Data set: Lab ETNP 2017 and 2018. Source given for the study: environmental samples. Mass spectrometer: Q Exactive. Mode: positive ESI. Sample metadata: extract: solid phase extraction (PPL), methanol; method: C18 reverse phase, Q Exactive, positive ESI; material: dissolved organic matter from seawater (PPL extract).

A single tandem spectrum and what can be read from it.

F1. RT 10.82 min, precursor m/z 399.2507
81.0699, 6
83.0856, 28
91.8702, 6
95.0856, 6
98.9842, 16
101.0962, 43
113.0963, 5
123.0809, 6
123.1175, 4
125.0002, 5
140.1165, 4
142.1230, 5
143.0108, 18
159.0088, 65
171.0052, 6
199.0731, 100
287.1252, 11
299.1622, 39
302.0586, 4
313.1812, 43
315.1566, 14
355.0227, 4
Assigned ions: 299.1622 C12H28O6P+, 199.0731 C6H16O5P+, 143.0108 C2H8O5P+, 101.0962 C6H13O+, 98.9842 H4O4P+, 83.0856 C6H11+. Tentatively Tri(butoxyethyl)phosphate, CCCCOCCOP(=O)(OCCOCCCC)OCCOCCCC or a related isomer (C18H39O7P, [M+H]+). Estimated probability 0.59.
Ranked candidates for C18H39O7P [M+H]+: Tri(butoxyethyl)phosphate, CCCCOCCOP(=O)(OCCOCCCC)OCCOCCCC 0.43 | tris[2-(2-methylpropoxy)ethyl] phosphate, CC(C)COCCOP(=O)(OCCOCC(C)C)OCCOCC(C)C 0.03 | something else 0.54
